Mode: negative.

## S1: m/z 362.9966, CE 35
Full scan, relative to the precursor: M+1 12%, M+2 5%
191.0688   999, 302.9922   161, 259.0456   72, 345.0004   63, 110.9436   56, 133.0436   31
Likely inorganic or metal-containing ion. A better scan would help confirm this. Observed at 17.1 min.

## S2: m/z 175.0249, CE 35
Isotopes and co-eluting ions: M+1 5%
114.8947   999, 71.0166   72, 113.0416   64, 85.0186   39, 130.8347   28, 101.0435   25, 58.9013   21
Best ion formula, uncertain: C6H7O6-. A better scan would help confirm this. Some main peaks are unassigned, so the spectrum may be mixed. Observed at 14.1 min.

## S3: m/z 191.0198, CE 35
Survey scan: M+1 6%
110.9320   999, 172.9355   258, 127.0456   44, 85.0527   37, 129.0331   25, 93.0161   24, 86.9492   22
Likely inorganic or metal-containing ion. A better scan would help confirm this. Observed at 17.1 min.

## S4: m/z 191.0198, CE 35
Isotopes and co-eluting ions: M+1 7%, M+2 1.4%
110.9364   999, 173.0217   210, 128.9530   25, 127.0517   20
Best ion formula, uncertain: C6H7O7-. Some main peaks are unassigned, so the spectrum may be mixed. Observed at 15.8 min.

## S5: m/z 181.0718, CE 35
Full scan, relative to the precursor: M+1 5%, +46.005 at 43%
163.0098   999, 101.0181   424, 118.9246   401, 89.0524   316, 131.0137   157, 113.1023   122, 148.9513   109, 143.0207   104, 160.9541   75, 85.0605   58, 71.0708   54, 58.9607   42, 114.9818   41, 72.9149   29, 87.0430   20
Best ion formula, uncertain: C6H13O6-. Some main peaks are unassigned, so the spectrum may be mixed. Observed at 16.5 min.

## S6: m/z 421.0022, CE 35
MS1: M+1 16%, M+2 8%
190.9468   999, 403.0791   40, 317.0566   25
Likely inorganic or metal-containing ion. Observed at 16.4 min.

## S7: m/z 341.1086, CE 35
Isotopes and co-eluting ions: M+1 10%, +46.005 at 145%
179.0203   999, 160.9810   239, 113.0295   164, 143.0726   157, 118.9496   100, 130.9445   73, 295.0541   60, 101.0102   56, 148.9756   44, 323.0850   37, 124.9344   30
Best ion formula, uncertain: C12H21O11-. Observed at 17.3 min.
Fragment ions: m/z 179.0203 C5H7O7- (C7H14O4 lost)

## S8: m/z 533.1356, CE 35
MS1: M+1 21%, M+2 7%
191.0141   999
Formula candidates: C31H21N2O7- 0.29; C29H26O8P- 0.27. Observed at 16.3 min.

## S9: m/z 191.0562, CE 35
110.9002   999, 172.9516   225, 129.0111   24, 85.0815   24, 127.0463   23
Best ion formula, uncertain: C7H11O6-. Some main peaks are unassigned, so the spectrum may be mixed. The spectrum may be mixed. Observed at 16.8 min.

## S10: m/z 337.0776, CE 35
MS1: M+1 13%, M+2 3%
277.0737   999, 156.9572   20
Best ion formula, uncertain: C12H17O11-. A better scan would help confirm this. Some main peaks are unassigned, so the spectrum may be mixed. Observed at 14.1 min.

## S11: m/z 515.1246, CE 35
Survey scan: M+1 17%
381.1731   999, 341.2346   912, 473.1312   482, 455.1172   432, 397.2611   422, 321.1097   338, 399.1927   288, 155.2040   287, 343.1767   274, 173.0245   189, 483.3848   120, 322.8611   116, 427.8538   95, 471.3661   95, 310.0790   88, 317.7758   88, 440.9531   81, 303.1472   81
Best ion formula, uncertain: C18H27O17-. This ion alone may not settle the call. Some main peaks are unassigned, so the spectrum may be mixed. Observed at 15.0 min.

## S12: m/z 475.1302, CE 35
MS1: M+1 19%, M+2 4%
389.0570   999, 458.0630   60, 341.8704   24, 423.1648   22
Formula candidates: C16H27O16- 0.56; C29H19N2O5- 0.38. Observed at 15.1 min.

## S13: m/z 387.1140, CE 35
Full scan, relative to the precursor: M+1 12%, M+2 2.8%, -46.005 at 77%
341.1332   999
Best ion formula, uncertain: C13H23O13-. A better scan would help confirm this. Some main peaks are unassigned, so the spectrum may be mixed. Observed at 16.5 min.

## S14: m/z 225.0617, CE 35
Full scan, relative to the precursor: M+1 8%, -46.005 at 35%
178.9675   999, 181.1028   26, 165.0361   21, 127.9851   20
Best ion formula, uncertain: C7H13O8-. Some main peaks are unassigned, so the spectrum may be mixed. Observed at 17.0 min.

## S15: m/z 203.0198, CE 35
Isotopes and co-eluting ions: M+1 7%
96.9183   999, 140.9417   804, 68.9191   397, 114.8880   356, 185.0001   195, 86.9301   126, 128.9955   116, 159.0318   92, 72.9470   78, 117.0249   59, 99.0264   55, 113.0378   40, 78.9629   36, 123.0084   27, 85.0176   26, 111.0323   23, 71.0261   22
Likely inorganic or metal-containing ion. Observed at 14.4 min.

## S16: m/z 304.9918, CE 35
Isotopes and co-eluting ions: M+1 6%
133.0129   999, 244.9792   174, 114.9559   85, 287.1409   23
Likely inorganic or metal-containing ion. A better scan would help confirm this. Observed at 17.1 min.

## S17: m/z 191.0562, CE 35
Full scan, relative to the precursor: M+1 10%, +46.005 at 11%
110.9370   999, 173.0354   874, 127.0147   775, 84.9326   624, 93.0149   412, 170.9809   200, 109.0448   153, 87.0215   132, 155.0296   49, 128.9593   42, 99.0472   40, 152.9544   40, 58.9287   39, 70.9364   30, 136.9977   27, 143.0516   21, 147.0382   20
Best ion formula, uncertain: C7H11O6-. Some main peaks are unassigned, so the spectrum may be mixed. Observed at 15.1 min.

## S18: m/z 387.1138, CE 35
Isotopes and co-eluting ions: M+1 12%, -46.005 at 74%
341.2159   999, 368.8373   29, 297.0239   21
Best ion formula, uncertain: C13H23O13-. A better scan would help confirm this. Some main peaks are unassigned, so the spectrum may be mixed. Observed at 16.6 min.

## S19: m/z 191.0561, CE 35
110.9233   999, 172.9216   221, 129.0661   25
Best ion formula, uncertain: C7H11O6-. A better scan would help confirm this. Some main peaks are unassigned, so the spectrum may be mixed. The spectrum may be mixed. Observed at 15.9 min.

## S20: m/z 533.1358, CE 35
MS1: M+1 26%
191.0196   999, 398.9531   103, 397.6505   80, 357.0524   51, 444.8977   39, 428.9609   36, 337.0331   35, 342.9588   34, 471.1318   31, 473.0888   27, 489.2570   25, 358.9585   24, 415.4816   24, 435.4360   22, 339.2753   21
Formula candidates: C31H21N2O7- 0.21. Observed at 17.2 min.

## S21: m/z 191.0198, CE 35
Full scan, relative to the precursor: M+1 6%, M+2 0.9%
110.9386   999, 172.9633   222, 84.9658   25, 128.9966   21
Likely inorganic or metal-containing ion. Observed at 16.6 min.

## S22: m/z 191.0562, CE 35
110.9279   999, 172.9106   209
Best ion formula, uncertain: C7H11O6-. Some main peaks are unassigned, so the spectrum may be mixed. The spectrum may be mixed. Observed at 16.3 min.

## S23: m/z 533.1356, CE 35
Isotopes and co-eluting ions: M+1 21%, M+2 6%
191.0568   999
Formula candidates: C31H21N2O7- 0.29; C29H26O8P- 0.26. Observed at 15.9 min.

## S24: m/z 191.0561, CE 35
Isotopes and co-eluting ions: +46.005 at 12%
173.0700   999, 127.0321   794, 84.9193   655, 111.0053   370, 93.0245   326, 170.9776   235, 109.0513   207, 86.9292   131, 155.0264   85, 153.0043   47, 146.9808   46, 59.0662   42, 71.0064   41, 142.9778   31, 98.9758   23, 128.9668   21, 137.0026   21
Best ion formula, uncertain: C7H11O6-. Some main peaks are unassigned, so the spectrum may be mixed. Observed at 14.3 min.

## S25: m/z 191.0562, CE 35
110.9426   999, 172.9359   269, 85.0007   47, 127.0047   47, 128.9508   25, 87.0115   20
Composition C7H11O6-; not identified further. A better scan would help confirm this. Some main peaks are unassigned, so the spectrum may be mixed. The spectrum may be mixed. Observed at 17.3 min.

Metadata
Listed for the study as a whole: Petroselinum crispum, blank sample
Instrument: LTQ-FT (Thermo Fisher Scientific)
This injection: organism: Petroselinum crispum; cultivar: Paramount; tissue: shoot
Data set: LC-MS analysis of parsley
